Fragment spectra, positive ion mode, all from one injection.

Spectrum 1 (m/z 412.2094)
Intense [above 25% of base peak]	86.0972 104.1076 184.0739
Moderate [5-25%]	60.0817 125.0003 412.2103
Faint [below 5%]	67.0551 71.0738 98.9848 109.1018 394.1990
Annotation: Tentatively the lipid LPC 9:1;O (C17H34NO8P, [M+H]+). Estimated probability 0.76. Retention 2.3 min.
Annotated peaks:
  412.2103: C17H35NO8P+ (precursor)
  184.0739: C5H15NO4P+
  125.0003: C2H6O4P+
  109.1018: C8H13+
  104.1076: C5H14NO+
  86.0972: C5H12N+
  67.0551: C5H7+
  60.0817: C3H10N+

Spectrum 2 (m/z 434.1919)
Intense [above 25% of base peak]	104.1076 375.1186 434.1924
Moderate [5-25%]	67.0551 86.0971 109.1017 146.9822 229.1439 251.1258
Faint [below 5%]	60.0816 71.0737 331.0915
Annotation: Tentatively the lipid LPC 9:1;O (C17H34NO8P, [M+Na]+). Estimated probability 0.51. Retention 2.3 min.
Annotated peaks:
  434.1924: C17H34NNaO8P+ (precursor)
  375.1186: C14H25NaO8P+ (loss of C3H9N)
  251.1258: C12H20NaO4+
  229.1439: C12H21O4+
  146.9822: C2H5NaO4P+
  109.1017: C8H13+
  104.1076: C5H14NO+
  86.0971: C5H12N+
  67.0551: C5H7+

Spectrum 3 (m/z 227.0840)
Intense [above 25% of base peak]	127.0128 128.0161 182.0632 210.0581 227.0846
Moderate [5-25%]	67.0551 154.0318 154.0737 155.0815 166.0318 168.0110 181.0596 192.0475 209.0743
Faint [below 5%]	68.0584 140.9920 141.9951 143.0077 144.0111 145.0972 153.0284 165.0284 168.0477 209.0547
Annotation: Probably not a sample metabolite as such: iron adduct ion, FeC9H19N2O+. Estimated probability 0.84. Retention 2.3 min.

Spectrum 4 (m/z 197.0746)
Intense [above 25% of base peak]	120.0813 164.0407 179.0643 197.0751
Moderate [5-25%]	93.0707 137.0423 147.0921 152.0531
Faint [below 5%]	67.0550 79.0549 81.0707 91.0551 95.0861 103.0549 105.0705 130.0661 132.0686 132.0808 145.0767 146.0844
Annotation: Mass differences fit H2O to 179.0643. Tentative formulas, best first: C9H13N2OS+ (score 0.83, explains 93%). The first would be C9H12N2OS as [M+H]+. Under C9H13N2OS+: assigned ions: 179.0643 C9H11N2S+, 152.0531 C8H10NS+, 147.0921 C9H11N2+, 137.0423 C8H9S+, 120.0813 C8H10N+, 93.0707 C7H9+. Retention 2.3 min.

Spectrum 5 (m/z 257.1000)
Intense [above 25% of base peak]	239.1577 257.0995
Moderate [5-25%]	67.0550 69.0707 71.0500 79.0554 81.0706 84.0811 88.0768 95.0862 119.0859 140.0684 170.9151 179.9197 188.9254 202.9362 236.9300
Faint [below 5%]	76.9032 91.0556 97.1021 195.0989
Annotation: Fragments with one fitting formula: 119.0859 C9H11+, 97.1021 C7H13+, 95.0862 C7H11+, 88.0768 C4H10NO+, 84.0811 C5H10N+, 81.0706 C6H9+, 79.0554 C6H7+, 71.0500 C4H7O+, 69.0707 C5H9+, 67.0550 C5H7+. Retention 2.2 min.

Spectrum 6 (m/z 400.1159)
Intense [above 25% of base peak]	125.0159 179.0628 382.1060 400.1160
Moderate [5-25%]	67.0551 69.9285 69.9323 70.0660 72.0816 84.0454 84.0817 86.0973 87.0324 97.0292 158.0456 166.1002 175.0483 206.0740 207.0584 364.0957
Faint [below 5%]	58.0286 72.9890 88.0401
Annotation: Tentative composition C18H23ClNO7+. Estimated probability 0.66. Retention 2.3 min.
Annotated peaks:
  400.1160: C18H23ClNO7+ (precursor)
  382.1060: C18H21ClNO6+ (loss of H2O)
  364.0957: C18H19ClNO5+ (loss of 2 H2O)
  207.0584: C12H12ClO+
  206.0740: C12H13ClN+
  179.0628: C11H12Cl+
  166.1002: C7H17ClNO+
  158.0456: C6H8NO4+
  125.0159: C7H6Cl+
  97.0292: C5H5O2+
  88.0401: C3H6NO2+
  86.0973: C5H12N+
  84.0817: C5H10N+
  84.0454: C4H6NO+
  72.0816: C4H10N+
  70.0660: C4H8N+
  67.0551: C5H7+
  58.0286: C2H4NO+
Structure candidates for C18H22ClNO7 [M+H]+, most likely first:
  O=C(NC1(c2ccccc2Cl)CCCCC1=O)C1OC(O)C(O)C(O)C1O (in silico): 0.08
  O=C(O)C1OC(NC2(c3ccccc3Cl)CCCCC2=O)C(O)C(O)C1O (in silico): 0.03
  other: 0.89

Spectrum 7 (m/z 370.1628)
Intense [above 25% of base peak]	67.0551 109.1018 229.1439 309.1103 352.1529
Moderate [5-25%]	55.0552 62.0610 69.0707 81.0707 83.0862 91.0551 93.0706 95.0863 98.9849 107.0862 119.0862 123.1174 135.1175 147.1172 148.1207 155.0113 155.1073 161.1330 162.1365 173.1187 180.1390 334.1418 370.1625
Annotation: Tentatively the lipid LPE 9:1;O (C14H28NO8P, [M+H]+). Estimated probability 0.91. Retention 2.3 min.
Annotated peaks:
  370.1625: C14H29NO8P+ (precursor)
  352.1529: C14H27NO7P+ (loss of H2O)
  229.1439: C12H21O4+
  180.1390: C11H18NO+
  173.1187: C9H17O3+
  161.1330: C12H17+
  155.1073: C9H15O2+
  155.0113: C3H8O5P+
  147.1172: C11H15+
  135.1175: C10H15+
  123.1174: C9H15+
  119.0862: C9H11+
  109.1018: C8H13+
  107.0862: C8H11+
  98.9849: H4O4P+
  95.0863: C7H11+
  93.0706: C7H9+
  91.0551: C7H7+
  83.0862: C6H11+
  81.0707: C6H9+
  69.0707: C5H9+
  67.0551: C5H7+
  62.0610: C2H8NO+
  55.0552: C4H7+

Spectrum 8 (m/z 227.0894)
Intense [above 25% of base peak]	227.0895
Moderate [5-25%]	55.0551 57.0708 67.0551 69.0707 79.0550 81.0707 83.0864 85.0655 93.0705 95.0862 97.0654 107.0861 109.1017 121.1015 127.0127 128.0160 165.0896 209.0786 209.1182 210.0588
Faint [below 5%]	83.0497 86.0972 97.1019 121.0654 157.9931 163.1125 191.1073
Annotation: Fragments with one fitting formula: 97.1019 C7H13+, 97.0654 C6H9O+, 95.0862 C7H11+, 85.0655 C5H9O+, 83.0864 C6H11+, 83.0497 C5H7O+, 81.0707 C6H9+, 69.0707 C5H9+, 67.0551 C5H7+, 57.0708 C4H9+, 55.0551 C4H7+. Retention 2.2 min.

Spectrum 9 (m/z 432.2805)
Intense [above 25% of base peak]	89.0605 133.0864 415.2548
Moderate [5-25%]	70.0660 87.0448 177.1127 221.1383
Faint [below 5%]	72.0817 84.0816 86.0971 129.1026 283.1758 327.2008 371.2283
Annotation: Likely Nonaethylene glycol, OCCOCCOCCOCCOCCOCCOCCOCCOCCO (C18H38O10, [M+NH4]+). Estimated probability 0.87. Retention 2.3 min.
Annotated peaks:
  415.2548: C18H39O10+ (loss of NH3)
  177.1127: C8H17O4+ from *CCOCCOCCOCCO
  133.0864: C6H13O3+ from *CCOCCOCCO
  89.0605: C4H9O2+ from *CCOCCO
  87.0448: C4H7O2+
Structure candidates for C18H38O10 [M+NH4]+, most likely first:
  Nonaethylene glycol, OCCOCCOCCOCCOCCOCCOCCOCCOCCO: 0.87
  other: 0.13

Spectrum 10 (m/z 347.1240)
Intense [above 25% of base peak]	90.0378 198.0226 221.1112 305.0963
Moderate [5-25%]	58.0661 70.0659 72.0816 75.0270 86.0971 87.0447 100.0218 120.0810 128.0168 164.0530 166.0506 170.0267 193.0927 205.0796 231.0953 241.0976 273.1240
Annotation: Tentative composition C17H19N2O6+. A better scan would help confirm this. Retention 2.3 min.

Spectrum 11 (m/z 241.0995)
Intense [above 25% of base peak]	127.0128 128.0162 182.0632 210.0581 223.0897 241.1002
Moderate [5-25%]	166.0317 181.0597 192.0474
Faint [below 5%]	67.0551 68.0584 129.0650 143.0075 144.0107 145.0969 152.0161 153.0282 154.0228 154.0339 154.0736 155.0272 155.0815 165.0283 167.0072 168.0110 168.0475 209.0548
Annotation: Probably not a sample metabolite as such: iron adduct ion, FeC10H21N2O+. Estimated probability 0.90. Retention 2.3 min.

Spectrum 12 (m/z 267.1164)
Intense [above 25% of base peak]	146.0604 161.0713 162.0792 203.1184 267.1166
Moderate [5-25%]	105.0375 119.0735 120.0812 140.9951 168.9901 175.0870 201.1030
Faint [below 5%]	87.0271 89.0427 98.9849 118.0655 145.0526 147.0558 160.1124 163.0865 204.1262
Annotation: Likely formula C13H18N2O2S ([M+H]+, ion C13H19N2O2S+). A better scan would help confirm this. Estimated probability 0.70. Retention 2.2 min.
Annotated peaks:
  267.1166: C13H19N2O2S+ (precursor)
  203.1184: C12H15N2O+ (loss of CH4OS)
  201.1030: C12H13N2O+ (loss of CH6OS)
  175.0870: C10H11N2O+ (loss of C3H8OS)
  162.0792: C9H10N2O+•
  161.0713: C9H9N2O+
  160.1124: C11H14N+
  147.0558: C8H7N2O+
  146.0604: C9H8NO+
  120.0812: C8H10N+
  105.0375: C4H9OS+

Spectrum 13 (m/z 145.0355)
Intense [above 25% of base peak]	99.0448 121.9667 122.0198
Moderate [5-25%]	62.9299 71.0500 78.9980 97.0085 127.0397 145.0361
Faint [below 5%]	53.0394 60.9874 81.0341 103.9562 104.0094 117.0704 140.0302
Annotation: Unassigned. Retention 2.4 min.

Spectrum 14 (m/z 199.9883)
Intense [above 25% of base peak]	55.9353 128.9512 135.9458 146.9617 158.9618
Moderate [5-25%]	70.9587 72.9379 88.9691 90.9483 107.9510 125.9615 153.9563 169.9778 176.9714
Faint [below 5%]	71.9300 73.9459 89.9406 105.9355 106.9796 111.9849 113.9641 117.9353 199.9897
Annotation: Reads as inorganic or metal-containing ion. Estimated probability 0.80. Retention 2.3 min.

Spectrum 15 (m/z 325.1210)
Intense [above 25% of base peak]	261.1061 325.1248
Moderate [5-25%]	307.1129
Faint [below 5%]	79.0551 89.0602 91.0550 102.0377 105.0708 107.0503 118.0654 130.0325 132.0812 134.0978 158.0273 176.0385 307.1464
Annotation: Mass differences fit H2O to 307.1129, CH2O2 + H2O to 261.1061. Fragments with one fitting formula: 134.0978 C9H12N+, 132.0812 C9H10N+, 118.0654 C8H8N+, 107.0503 C7H7O+, 105.0708 C8H9+, 91.0550 C7H7+, 89.0602 C4H9O2+, 79.0551 C6H7+. Tentative formulas, best first: C15H21N2O4S+ (score 0.44, explains 95%). Retention 2.3 min.

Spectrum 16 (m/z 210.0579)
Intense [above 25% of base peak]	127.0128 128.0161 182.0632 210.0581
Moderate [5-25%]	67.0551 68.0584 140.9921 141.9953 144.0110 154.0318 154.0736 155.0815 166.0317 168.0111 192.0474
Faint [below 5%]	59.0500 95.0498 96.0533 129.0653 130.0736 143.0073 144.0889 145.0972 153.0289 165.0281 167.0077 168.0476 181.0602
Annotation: Probably not a sample metabolite as such: iron adduct ion, FeC9H16NO+. Estimated probability 0.92. Retention 2.3 min.

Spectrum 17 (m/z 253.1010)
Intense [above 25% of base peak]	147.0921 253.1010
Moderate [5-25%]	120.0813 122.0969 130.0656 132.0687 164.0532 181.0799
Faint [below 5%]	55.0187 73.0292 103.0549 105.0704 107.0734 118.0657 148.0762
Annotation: Likely formula C12H16N2O2S ([M+H]+, ion C12H17N2O2S+). Estimated probability 0.89. Retention 2.2 min.
Annotated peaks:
  253.1010: C12H17N2O2S+ (precursor)
  181.0799: C9H13N2S+ (loss of C3H4O2)
  164.0532: C9H10NS+ (loss of C3H7NO2)
  147.0921: C9H11N2+
  132.0687: C8H8N2+•
  130.0656: C9H8N+
  122.0969: C8H12N+
  120.0813: C8H10N+
  103.0549: C8H7+
  73.0292: C3H5O2+
Structure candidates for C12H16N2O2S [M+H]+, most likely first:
  Cc1cccc(C)c1N=C(N)SCCC(=O)O (in silico): 0.17
  other: 0.83

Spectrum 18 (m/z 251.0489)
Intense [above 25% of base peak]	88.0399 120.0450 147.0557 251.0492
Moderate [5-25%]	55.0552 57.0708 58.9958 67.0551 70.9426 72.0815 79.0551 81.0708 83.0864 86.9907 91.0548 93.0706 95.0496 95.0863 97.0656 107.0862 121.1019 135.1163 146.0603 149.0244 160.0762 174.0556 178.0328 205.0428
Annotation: Likely formula C11H10N2O3S ([M+H]+, ion C11H11N2O3S+). A better scan would help confirm this. Estimated probability 0.89. Retention 2.2 min.
Annotated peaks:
  251.0492: C11H11N2O3S+ (precursor)
  178.0328: C9H8NOS+ (loss of C2H3NO2)
  174.0556: C10H8NO2+ (loss of CH3NOS)
  160.0762: C10H10NO+ (loss of CHNO2S)
  149.0244: C8H5O3+
  147.0557: C8H7N2O+
  146.0603: C9H8NO+
  120.0450: C7H6NO+
  107.0862: C8H11+
  95.0496: C6H7O+
  93.0706: C7H9+
  91.0548: C7H7+
  88.0399: C3H6NO2+
  86.9907: C3H3OS+
  79.0551: C6H7+
  67.0551: C5H7+
  58.9958: C2H3S+
  55.0552: C4H7+
Structure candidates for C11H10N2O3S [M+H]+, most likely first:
  O=C(O)C1CSC2(N1)C(=O)Nc1ccccc12: 0.21
  O=C(O)C1CSC2Nc3ccccc3C(=O)N21 (in silico): 0.07
  other: 0.72

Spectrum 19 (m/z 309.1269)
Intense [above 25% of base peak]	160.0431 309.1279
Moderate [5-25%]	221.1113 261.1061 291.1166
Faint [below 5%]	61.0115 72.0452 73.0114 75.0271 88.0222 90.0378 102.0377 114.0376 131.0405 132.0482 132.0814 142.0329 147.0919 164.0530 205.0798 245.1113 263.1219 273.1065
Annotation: Tentative composition C15H21N2O3S+. Estimated probability 0.59. Retention 2.3 min.
Annotated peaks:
  309.1279: C15H21N2O3S+ (precursor)
  273.1065: C15H17N2OS+ (loss of 2 H2O)
  263.1219: C14H19N2OS+ (loss of CH2O2)
  261.1061: C14H17N2OS+ (loss of CH4O2)
  245.1113: C14H17N2S+ (loss of CH2O2 + H2O)
  221.1113: C12H17N2S+ (loss of C3H4O3)
  160.0431: C6H10NO2S+
  132.0482: C5H10NOS+
  90.0378: C3H8NS+
  88.0222: C3H6NS+

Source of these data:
Acquired on: Q Exactive Plus
Run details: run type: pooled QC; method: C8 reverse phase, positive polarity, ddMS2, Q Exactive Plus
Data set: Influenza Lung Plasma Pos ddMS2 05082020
